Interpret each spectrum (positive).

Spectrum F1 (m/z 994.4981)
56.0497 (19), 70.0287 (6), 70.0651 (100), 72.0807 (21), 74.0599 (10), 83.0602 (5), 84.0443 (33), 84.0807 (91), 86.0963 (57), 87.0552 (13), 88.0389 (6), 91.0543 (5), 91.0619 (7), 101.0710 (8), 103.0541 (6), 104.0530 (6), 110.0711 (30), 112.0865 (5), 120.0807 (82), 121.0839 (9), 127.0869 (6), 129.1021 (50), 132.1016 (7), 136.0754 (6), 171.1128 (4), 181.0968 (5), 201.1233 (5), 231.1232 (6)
By mass alone: 132.1016 C6H14NO2+, 127.0869 C6H11N2O+, 110.0711 C5H8N3+, 103.0541 C8H7+, 101.0710 C4H9N2O+, 88.0389 C3H6NO2+, 87.0552 C3H7N2O+, 86.0963 C5H12N+, 84.0807 C5H10N+, 84.0443 C4H6NO+, 83.0602 C4H7N2+, 74.0599 C3H8NO+, 72.0807 C4H10N+, 70.0651 C4H8N+, 70.0287 C3H4NO+, 56.0497 C3H6N+. Observed at 282 s.

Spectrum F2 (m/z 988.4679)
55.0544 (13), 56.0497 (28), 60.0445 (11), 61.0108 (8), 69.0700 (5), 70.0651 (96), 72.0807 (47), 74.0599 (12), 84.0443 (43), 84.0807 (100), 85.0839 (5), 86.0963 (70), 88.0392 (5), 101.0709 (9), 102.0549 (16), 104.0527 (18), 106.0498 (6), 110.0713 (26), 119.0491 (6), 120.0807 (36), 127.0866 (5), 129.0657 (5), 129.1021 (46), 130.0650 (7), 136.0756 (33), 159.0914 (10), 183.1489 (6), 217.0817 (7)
By mass alone: 159.0914 C10H11N2+, 130.0650 C9H8N+, 129.0657 C5H9N2O2+, 110.0713 C5H8N3+, 106.0498 C3H8NO3+, 102.0549 C4H8NO2+, 101.0709 C4H9N2O+, 88.0392 C3H6NO2+, 86.0963 C5H12N+, 84.0807 C5H10N+, 84.0443 C4H6NO+, 74.0599 C3H8NO+, 72.0807 C4H10N+, 70.0651 C4H8N+, 60.0445 C2H6NO+, 56.0497 C3H6N+, 55.0544 C4H7+. Observed at 282 s.

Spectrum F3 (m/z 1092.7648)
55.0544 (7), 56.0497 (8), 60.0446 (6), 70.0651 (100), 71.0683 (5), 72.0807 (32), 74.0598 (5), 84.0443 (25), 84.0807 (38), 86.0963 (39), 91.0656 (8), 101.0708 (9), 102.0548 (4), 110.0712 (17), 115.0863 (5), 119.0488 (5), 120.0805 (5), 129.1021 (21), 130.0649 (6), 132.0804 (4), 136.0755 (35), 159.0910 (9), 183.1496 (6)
By mass alone: 159.0910 C10H11N2+, 130.0649 C9H8N+, 110.0712 C5H8N3+, 101.0708 C4H9N2O+, 86.0963 C5H12N+, 84.0807 C5H10N+, 84.0443 C4H6NO+, 72.0807 C4H10N+, 70.0651 C4H8N+, 60.0446 C2H6NO+, 56.0497 C3H6N+, 55.0544 C4H7+. Observed at 281 s.

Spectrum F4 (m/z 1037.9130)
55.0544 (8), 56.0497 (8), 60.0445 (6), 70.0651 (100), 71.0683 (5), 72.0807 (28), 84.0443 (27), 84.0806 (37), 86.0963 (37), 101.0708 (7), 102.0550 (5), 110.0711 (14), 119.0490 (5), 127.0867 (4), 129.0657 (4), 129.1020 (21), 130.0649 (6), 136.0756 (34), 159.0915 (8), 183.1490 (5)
By mass alone: 159.0915 C10H11N2+, 130.0649 C9H8N+, 110.0711 C5H8N3+, 102.0550 C4H8NO2+, 101.0708 C4H9N2O+, 86.0963 C5H12N+, 84.0806 C5H10N+, 84.0443 C4H6NO+, 72.0807 C4H10N+, 70.0651 C4H8N+, 60.0445 C2H6NO+, 56.0497 C3H6N+, 55.0544 C4H7+. Observed at 281 s.

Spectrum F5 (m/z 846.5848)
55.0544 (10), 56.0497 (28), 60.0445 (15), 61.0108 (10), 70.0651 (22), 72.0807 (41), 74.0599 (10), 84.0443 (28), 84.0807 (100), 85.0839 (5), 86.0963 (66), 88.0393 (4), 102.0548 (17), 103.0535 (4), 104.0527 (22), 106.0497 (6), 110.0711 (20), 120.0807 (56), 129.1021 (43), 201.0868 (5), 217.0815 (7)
By mass alone: 110.0711 C5H8N3+, 106.0497 C3H8NO3+, 102.0548 C4H8NO2+, 86.0963 C5H12N+, 84.0807 C5H10N+, 84.0443 C4H6NO+, 74.0599 C3H8NO+, 72.0807 C4H10N+, 70.0651 C4H8N+, 60.0445 C2H6NO+, 56.0497 C3H6N+, 55.0544 C4H7+. Observed at 280 s.

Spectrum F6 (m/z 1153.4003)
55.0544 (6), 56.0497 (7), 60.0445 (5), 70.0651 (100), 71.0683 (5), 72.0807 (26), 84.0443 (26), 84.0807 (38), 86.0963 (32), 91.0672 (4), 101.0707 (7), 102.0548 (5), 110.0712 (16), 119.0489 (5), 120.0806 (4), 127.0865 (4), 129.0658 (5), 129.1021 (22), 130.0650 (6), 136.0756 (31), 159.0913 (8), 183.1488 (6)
By mass alone: 159.0913 C10H11N2+, 130.0650 C9H8N+, 110.0712 C5H8N3+, 102.0548 C4H8NO2+, 101.0707 C4H9N2O+, 86.0963 C5H12N+, 84.0807 C5H10N+, 84.0443 C4H6NO+, 72.0807 C4H10N+, 70.0651 C4H8N+, 60.0445 C2H6NO+, 56.0497 C3H6N+, 55.0544 C4H7+. Observed at 279 s.

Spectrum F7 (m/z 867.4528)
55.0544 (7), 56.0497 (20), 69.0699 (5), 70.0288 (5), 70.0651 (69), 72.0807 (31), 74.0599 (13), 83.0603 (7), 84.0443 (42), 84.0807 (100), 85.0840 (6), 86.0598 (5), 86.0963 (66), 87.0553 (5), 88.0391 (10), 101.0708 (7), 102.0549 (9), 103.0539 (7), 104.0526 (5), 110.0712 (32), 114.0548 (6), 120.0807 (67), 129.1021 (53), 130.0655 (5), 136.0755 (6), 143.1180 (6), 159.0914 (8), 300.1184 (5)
By mass alone: 159.0914 C10H11N2+, 143.1180 C7H15N2O+, 114.0548 C5H8NO2+, 110.0712 C5H8N3+, 103.0539 C8H7+, 102.0549 C4H8NO2+, 101.0708 C4H9N2O+, 88.0391 C3H6NO2+, 86.0963 C5H12N+, 84.0807 C5H10N+, 84.0443 C4H6NO+, 83.0603 C4H7N2+, 74.0599 C3H8NO+, 72.0807 C4H10N+, 70.0651 C4H8N+, 56.0497 C3H6N+, 55.0544 C4H7+. Observed at 281 s.

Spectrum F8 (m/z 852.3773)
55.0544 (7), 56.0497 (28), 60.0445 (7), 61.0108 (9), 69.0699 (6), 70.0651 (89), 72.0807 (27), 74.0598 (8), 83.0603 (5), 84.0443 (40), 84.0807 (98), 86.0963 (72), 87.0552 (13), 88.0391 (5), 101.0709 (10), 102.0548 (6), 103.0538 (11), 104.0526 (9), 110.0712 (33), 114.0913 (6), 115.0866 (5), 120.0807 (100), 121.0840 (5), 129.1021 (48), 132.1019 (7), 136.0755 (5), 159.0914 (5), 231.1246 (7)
By mass alone: 159.0914 C10H11N2+, 132.1019 C6H14NO2+, 115.0866 C5H11N2O+, 114.0913 C6H12NO+, 110.0712 C5H8N3+, 103.0538 C8H7+, 102.0548 C4H8NO2+, 101.0709 C4H9N2O+, 88.0391 C3H6NO2+, 87.0552 C3H7N2O+, 86.0963 C5H12N+, 84.0807 C5H10N+, 84.0443 C4H6NO+, 74.0598 C3H8NO+, 72.0807 C4H10N+, 70.0651 C4H8N+, 69.0699 C5H9+, 60.0445 C2H6NO+, 56.0497 C3H6N+, 55.0544 C4H7+. Observed at 283 s.

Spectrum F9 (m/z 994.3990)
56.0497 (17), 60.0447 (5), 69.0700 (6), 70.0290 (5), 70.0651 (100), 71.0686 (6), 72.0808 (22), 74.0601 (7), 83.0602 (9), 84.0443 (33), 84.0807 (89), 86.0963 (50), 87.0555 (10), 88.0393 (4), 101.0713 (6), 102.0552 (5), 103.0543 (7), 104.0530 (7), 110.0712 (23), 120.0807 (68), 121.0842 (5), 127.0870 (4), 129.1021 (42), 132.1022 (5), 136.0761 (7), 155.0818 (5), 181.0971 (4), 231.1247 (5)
By mass alone: 155.0818 C7H11N2O2+, 110.0712 C5H8N3+, 103.0543 C8H7+, 102.0552 C4H8NO2+, 101.0713 C4H9N2O+, 87.0555 C3H7N2O+, 86.0963 C5H12N+, 84.0807 C5H10N+, 84.0443 C4H6NO+, 83.0602 C4H7N2+, 74.0601 C3H8NO+, 72.0808 C4H10N+, 70.0651 C4H8N+, 70.0290 C3H4NO+, 69.0700 C5H9+, 56.0497 C3H6N+. Observed at 283 s.

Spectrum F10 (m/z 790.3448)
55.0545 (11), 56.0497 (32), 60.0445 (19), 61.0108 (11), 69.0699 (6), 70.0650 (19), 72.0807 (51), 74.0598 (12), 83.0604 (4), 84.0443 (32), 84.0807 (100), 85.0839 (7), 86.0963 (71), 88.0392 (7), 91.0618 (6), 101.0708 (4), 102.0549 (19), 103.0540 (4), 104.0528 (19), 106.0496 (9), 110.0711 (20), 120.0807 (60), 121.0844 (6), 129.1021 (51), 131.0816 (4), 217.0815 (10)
By mass alone: 110.0711 C5H8N3+, 106.0496 C3H8NO3+, 102.0549 C4H8NO2+, 88.0392 C3H6NO2+, 86.0963 C5H12N+, 84.0807 C5H10N+, 84.0443 C4H6NO+, 74.0598 C3H8NO+, 72.0807 C4H10N+, 70.0650 C4H8N+, 69.0699 C5H9+, 60.0445 C2H6NO+, 56.0497 C3H6N+, 55.0545 C4H7+. Observed at 284 s.

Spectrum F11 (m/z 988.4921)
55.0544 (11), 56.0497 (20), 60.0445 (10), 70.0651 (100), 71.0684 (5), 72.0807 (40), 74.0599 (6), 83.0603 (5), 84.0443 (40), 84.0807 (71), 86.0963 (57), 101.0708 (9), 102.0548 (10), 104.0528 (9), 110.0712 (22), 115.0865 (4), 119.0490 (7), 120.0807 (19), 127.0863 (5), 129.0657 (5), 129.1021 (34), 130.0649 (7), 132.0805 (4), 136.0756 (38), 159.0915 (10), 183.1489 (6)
By mass alone: 159.0915 C10H11N2+, 130.0649 C9H8N+, 127.0863 C6H11N2O+, 110.0712 C5H8N3+, 102.0548 C4H8NO2+, 101.0708 C4H9N2O+, 86.0963 C5H12N+, 84.0807 C5H10N+, 84.0443 C4H6NO+, 74.0599 C3H8NO+, 72.0807 C4H10N+, 70.0651 C4H8N+, 60.0445 C2H6NO+, 56.0497 C3H6N+, 55.0544 C4H7+. Observed at 279 s.

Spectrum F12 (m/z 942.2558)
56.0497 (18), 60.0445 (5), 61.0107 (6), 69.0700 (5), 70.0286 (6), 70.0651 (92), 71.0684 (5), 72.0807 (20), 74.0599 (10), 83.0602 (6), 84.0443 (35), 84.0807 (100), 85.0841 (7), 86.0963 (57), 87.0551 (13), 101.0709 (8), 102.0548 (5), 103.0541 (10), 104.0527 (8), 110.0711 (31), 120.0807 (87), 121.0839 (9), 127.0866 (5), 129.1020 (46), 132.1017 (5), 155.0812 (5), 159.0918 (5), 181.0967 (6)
By mass alone: 159.0918 C10H11N2+, 155.0812 C7H11N2O2+, 132.1017 C6H14NO2+, 110.0711 C5H8N3+, 103.0541 C8H7+, 102.0548 C4H8NO2+, 101.0709 C4H9N2O+, 87.0551 C3H7N2O+, 86.0963 C5H12N+, 84.0807 C5H10N+, 84.0443 C4H6NO+, 83.0602 C4H7N2+, 74.0599 C3H8NO+, 72.0807 C4H10N+, 70.0651 C4H8N+, 70.0286 C3H4NO+, 69.0700 C5H9+, 60.0445 C2H6NO+, 56.0497 C3H6N+. Observed at 281 s.

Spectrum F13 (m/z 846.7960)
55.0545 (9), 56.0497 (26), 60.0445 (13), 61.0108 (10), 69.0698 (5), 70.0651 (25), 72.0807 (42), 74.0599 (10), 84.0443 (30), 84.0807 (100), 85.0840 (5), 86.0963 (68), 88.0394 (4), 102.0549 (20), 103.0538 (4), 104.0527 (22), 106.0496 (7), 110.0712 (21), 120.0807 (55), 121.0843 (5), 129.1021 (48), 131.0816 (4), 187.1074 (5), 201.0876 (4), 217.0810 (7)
By mass alone: 110.0712 C5H8N3+, 106.0496 C3H8NO3+, 102.0549 C4H8NO2+, 86.0963 C5H12N+, 84.0807 C5H10N+, 84.0443 C4H6NO+, 74.0599 C3H8NO+, 72.0807 C4H10N+, 70.0651 C4H8N+, 60.0445 C2H6NO+, 56.0497 C3H6N+, 55.0545 C4H7+. Observed at 279 s.

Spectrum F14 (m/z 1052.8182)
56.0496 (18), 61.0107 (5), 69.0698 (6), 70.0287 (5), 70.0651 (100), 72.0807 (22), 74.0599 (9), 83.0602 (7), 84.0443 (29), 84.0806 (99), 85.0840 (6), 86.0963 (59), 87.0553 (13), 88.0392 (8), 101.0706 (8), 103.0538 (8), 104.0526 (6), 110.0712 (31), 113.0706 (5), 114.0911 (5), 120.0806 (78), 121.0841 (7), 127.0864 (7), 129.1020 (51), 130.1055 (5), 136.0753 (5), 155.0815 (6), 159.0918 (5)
By mass alone: 155.0815 C7H11N2O2+, 127.0864 C6H11N2O+, 110.0712 C5H8N3+, 103.0538 C8H7+, 101.0706 C4H9N2O+, 88.0392 C3H6NO2+, 87.0553 C3H7N2O+, 86.0963 C5H12N+, 84.0806 C5H10N+, 84.0443 C4H6NO+, 83.0602 C4H7N2+, 74.0599 C3H8NO+, 72.0807 C4H10N+, 70.0651 C4H8N+, 70.0287 C3H4NO+, 69.0698 C5H9+, 56.0496 C3H6N+. Observed at 280 s.

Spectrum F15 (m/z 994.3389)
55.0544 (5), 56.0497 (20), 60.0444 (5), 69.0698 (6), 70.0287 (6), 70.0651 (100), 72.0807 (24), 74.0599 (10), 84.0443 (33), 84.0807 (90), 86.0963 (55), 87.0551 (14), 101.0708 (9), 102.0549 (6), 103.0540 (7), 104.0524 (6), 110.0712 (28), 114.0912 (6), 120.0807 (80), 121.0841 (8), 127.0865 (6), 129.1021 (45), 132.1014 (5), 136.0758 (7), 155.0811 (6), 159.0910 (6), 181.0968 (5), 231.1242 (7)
By mass alone: 159.0910 C10H11N2+, 155.0811 C7H11N2O2+, 127.0865 C6H11N2O+, 114.0912 C6H12NO+, 110.0712 C5H8N3+, 103.0540 C8H7+, 102.0549 C4H8NO2+, 101.0708 C4H9N2O+, 87.0551 C3H7N2O+, 86.0963 C5H12N+, 84.0807 C5H10N+, 84.0443 C4H6NO+, 74.0599 C3H8NO+, 72.0807 C4H10N+, 70.0651 C4H8N+, 70.0287 C3H4NO+, 69.0698 C5H9+, 60.0444 C2H6NO+, 56.0497 C3H6N+, 55.0544 C4H7+. Observed at 279 s.

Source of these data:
Organism: Mus musculus
MS platform: Q Exactive
Study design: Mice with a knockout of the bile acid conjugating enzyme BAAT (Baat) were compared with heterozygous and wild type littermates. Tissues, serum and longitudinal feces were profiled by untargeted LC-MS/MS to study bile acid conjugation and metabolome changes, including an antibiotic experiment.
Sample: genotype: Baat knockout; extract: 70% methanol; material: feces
Title: BAAT knockout mouse metabolome
